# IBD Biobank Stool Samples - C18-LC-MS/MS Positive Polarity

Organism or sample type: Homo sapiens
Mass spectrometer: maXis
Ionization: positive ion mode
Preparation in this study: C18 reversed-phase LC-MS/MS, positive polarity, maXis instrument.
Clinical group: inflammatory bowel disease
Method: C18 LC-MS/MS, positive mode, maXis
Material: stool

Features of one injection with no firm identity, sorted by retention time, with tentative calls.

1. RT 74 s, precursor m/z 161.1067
156.0672:5 155.0622:24 145.0821:30 144.0801:100[C10H10N+ loss of NH3] 144.0464:16 143.0728:71[C10H9N+•] 142.0629:9 134.1036:5 134.0805:5 130.0602:8 129.0581:13 128.0531:5 121.9747:5 120.0309:4 118.0611:8 117.0688:30[C9H9+ loss of CH4N2] 116.0619:12[C9H8+•] 115.0534:43[C9H7+ loss of CH6N2] 114.9699:7 102.0189:5 100.9295:6 91.9220:5
Likely Tryptamine, NCCc1c[nH]c2ccccc12 (C10H12N2, [M+H]+). Likely class: Indoles and derivatives. This scan alone may not settle the call. Confidence 0.78.
Ranked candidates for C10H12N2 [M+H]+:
Tryptamine, NCCc1c[nH]c2ccccc12 (0.78)
not listed (0.22)

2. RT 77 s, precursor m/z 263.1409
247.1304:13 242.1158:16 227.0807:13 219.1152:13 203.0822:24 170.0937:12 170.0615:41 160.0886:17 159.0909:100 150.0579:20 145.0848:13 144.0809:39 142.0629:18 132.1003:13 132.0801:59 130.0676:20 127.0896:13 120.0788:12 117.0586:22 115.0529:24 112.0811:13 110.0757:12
Candidate ion formulas, none certain: C11H23N2O3S+ (score 0.09, explains 62%). Low-mass fragments fit 144.0809 C10H10N+.

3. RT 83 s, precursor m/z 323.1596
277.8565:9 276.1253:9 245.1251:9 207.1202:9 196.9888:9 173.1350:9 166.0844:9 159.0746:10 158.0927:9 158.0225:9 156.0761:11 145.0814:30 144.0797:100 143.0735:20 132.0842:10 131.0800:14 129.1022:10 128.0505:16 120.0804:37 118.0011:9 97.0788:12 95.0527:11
Precursor loses C8H13NO5 to 120.0804. Low-mass fragments fit 144.0797 C10H10N+, 131.0800 C5H11N2O2+, 129.1022 C6H13N2O+, 120.0804 C8H10N+. Often a marker: 120.0804 (phenylalanine immonium); isomers are possible.

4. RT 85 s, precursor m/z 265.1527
249.0903:3 229.0318:3 227.0530:3 210.1291:3 195.0897:3 178.9556:3 169.1022:3 167.1331:3 154.0918:3 150.9936:5 138.1247:3 136.9335:3 136.0785:3 130.0659:3 121.0842:10 120.0800:100[C8H10N+ loss of C6H11NO3] 104.0586:5 103.0540:23[C8H7+ loss of C6H14N2O3] 102.0481:4 101.0174:3 95.0759:4 73.0055:3
Ion C14H21N2O3+, likely [M+H]+ of C14H20N2O3; structure open. Likely class: Carboxylic acids and derivatives. Confidence 0.87.

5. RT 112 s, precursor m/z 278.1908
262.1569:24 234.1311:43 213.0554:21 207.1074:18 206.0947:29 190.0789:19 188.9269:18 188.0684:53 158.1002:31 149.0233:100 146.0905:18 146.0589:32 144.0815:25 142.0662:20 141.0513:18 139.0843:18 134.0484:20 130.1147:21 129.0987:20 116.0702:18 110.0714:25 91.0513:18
Low-mass fragments fit 116.0702 C5H10NO2+.

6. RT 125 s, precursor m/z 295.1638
275.1396:11 273.1452:11 257.1543:10 219.0564:10 212.9015:11 205.1027:10 191.9578:10 175.1154:10 161.0706:11[C9H9N2O+ loss of C6H14O3] 161.0107:10 159.0036:11 144.0796:10[C10H10N+ loss of C5H13NO4] 142.0075:14 137.0773:17 136.0744:100[C8H10NO+ loss of C7H13NO3] 130.0897:12 120.0873:11 119.0498:45 107.0492:11[C7H7O+ loss of C8H16N2O3] 105.0281:14[C2H5N2O3+ loss of C13H18O] 97.9905:10 91.0531:14[C7H7+]
Ion formula probably C15H23N2O4+. Confidence 0.69.

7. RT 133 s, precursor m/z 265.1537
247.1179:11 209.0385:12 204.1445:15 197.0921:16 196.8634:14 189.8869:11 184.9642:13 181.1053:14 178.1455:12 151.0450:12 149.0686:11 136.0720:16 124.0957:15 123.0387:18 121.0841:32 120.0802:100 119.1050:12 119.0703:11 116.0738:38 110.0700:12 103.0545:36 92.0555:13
Ion formula probably C14H21N2O3+. Some main peaks are unassigned, so the spectrum may be mixed.

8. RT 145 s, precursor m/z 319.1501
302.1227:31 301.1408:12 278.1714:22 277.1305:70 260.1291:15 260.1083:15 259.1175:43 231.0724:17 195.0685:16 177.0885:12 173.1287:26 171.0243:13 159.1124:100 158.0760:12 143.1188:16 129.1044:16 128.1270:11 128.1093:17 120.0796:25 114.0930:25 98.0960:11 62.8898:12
Precursor loses NH3 to 302.1227, C6H8O6 to 143.1188. Low-mass fragments fit 120.0796 C8H10N+, 98.0960 C6H12N+. Often a marker: 120.0796 (phenylalanine immonium); isomers are possible.

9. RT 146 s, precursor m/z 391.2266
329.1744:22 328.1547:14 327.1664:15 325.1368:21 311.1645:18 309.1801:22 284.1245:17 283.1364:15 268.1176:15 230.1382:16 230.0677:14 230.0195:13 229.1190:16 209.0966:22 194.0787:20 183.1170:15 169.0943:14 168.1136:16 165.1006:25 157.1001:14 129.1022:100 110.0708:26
Low-mass fragments fit 157.1001 C12H13+, 129.1022 C6H13N2O+.

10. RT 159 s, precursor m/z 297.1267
290.1464:8 281.1717:13 267.1535:8 245.1190:8 225.1081:8 219.0594:8 205.0259:8 188.1080:10[C9H18NOS+ loss of C5H3NO2] 180.1196:9 178.0819:8 174.0911:9[C11H12NO+ loss of C3H9NO2S] 165.0942:10[C7H17O2S+ loss of C7H4N2O] 163.0926:8 150.0607:8 136.0771:11[C5H14NOS+ loss of C9H7NO2] 126.0699:8 120.0802:100[C8H10N+ loss of C6H11NO3S] 115.9974:9 115.0999:12 110.0751:15 103.0529:29[C8H7+ loss of C6H14N2O3S] 102.0429:8
Ion formula probably C14H21N2O3S+. Confidence 0.52.

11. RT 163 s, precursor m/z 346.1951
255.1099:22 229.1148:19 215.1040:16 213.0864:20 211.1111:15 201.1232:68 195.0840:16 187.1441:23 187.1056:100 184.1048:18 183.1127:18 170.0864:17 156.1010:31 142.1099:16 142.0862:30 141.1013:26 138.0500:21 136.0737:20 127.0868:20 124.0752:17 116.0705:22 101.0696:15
Low-mass fragments fit 142.0862 C7H12NO2+, 127.0868 C6H11N2O+, 116.0705 C5H10NO2+, 101.0696 C4H9N2O+.

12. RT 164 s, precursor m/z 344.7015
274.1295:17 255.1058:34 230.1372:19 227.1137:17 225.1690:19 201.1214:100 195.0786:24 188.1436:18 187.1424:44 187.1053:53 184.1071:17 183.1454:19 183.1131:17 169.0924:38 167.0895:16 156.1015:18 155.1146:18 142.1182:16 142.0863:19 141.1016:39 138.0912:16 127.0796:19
Low-mass fragments fit 142.0863 C7H12NO2+, 138.0912 C8H12NO+.

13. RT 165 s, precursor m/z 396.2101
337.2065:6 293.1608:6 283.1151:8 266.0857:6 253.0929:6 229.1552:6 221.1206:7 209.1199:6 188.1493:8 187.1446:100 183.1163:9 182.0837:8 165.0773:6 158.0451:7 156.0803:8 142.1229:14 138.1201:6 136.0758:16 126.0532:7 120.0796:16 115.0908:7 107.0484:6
Low-mass fragments fit 156.0803 C11H10N+, 142.1229 C8H16NO+, 136.0758 C8H10NO+. Often a marker: 136.0758 (tyrosine immonium); isomers are possible.

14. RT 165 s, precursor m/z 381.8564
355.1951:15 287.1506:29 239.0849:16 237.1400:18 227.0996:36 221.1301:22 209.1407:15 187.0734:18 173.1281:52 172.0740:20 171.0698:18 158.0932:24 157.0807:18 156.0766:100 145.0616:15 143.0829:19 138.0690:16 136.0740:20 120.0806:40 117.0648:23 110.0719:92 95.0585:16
Low-mass fragments fit 120.0806 C8H10N+, 117.0648 C4H9N2O2+. Often a marker: 120.0806 (phenylalanine immonium); isomers are possible.

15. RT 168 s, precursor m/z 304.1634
284.0938:12 195.0806:10[C14H11O+ loss of C2H11N3O2] 189.0735:11 188.0685:60[C11H10NO2+ loss of C5H12N2O] 186.1275:10[C13H16N+ loss of C3H6N2O3] 170.0595:45[C11H8NO+ loss of C5H14N2O2] 160.0917:10 159.0914:100[C10H11N2+ loss of C6H11NO3] 158.0867:14 146.0575:33 144.0803:36[C10H10N+ loss of C6H12N2O3] 143.1167:11[C7H15N2O+ loss of C9H7NO2] 143.0731:23[C10H9N+•] 142.0630:23 133.0827:11 132.0819:35 131.0669:11 130.0639:21[C9H8N+ loss of C7H14N2O3] 120.0795:17[C8H10N+ loss of C8H12N2O3] 118.0647:11[C8H8N+ loss of C8H14N2O3] 117.0615:12 115.0536:15[C9H7+ loss of C7H15N3O3]
Ion C16H22N3O3+, likely [M+H]+ of C16H21N3O3; structure open. Likely class: Carboxylic acids and derivatives. Confidence 0.77.
Ranked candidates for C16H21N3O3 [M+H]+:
tryptophylvaline, CC(C)C(NC(=O)C(N)Cc1c[nH]c2ccccc12)C(=O)O (0.10)
Val-trp, CC(C)C(N)C(=O)NC(Cc1c[nH]c2ccccc12)C(=O)O (0.06)
2-(2-aminopentanoylamino)-3-(1H-indol-3-yl)propanoic acid, CCCC(N)C(=O)NC(Cc1c[nH]c2ccccc12)C(=O)O (0.06)
not listed (0.78)

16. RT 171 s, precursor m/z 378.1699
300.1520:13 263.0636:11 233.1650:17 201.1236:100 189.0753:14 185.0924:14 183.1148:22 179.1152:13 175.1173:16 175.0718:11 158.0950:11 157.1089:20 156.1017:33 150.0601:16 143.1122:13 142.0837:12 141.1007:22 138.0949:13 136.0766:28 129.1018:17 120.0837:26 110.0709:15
Low-mass fragments fit 156.1017 C8H14NO2+.

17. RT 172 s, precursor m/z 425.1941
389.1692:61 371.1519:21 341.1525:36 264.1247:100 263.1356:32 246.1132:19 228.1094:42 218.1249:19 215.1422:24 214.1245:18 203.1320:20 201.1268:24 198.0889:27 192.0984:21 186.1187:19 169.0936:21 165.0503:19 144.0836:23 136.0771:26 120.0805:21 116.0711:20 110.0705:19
Low-mass fragments fit 120.0805 C8H10N+, 116.0711 C5H10NO2+. Often a marker: 120.0805 (phenylalanine immonium); isomers are possible.

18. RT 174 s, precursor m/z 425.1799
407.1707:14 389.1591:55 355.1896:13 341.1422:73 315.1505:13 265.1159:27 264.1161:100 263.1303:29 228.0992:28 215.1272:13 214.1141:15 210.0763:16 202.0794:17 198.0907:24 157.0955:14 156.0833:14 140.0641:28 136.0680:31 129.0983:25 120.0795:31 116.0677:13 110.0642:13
Precursor loses 2 H2O to 389.1591.

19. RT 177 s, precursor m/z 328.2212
251.1490:17[C14H21NO3+•] 239.1066:18 223.1519:22 216.1370:35[C14H18NO+ loss of C2H12N2O3] 215.1385:100[C10H19N2O3+ loss of C6H11NO] 212.1251:17 201.1227:16[C9H17N2O3+ loss of C7H13NO] 193.0532:15 186.1259:16[C13H16N+ loss of C3H14N2O4] 185.1636:17[C10H21N2O+ loss of C6H9NO3] 166.0660:17 164.0935:26[C9H12N2O+•] 159.0990:17 156.0744:36 155.1053:14[C9H15O2+ loss of C7H15N3O2] 154.1117:14 136.0751:58[C8H10NO+ loss of C8H20N2O3] 130.0879:22 129.1013:15[C6H13N2O+ loss of C10H17NO3] 120.0820:14 112.0749:21[C6H10NO+] 110.0701:25[C5H8N3+]
Ion formula probably C16H30N3O4+. The call may need more than this one scan. Confidence 0.68.

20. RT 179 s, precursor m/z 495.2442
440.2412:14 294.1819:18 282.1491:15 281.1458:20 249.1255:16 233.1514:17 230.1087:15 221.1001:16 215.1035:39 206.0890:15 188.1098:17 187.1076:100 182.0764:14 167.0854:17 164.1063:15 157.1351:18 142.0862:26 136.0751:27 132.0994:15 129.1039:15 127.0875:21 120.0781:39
Low-mass fragments fit 142.0862 C7H12NO2+.

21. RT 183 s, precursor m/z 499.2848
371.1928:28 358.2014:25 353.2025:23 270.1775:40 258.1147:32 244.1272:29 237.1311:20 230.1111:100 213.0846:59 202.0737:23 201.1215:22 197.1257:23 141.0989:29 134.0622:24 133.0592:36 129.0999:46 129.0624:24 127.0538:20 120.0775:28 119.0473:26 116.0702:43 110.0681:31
Low-mass fragments fit 127.0538 C10H7+, 116.0702 C5H10NO2+.

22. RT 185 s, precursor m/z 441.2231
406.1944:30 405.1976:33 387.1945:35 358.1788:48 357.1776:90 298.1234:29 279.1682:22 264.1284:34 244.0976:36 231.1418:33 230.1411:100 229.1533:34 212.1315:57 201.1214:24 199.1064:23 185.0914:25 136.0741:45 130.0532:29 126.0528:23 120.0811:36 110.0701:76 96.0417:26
Precursor loses C6H10O5 to 279.1682. Low-mass fragments fit 120.0811 C8H10N+, 110.0701 C5H8N3+. Often a marker: 120.0811 (phenylalanine immonium), 110.0701 (histidine immonium); isomers are possible.
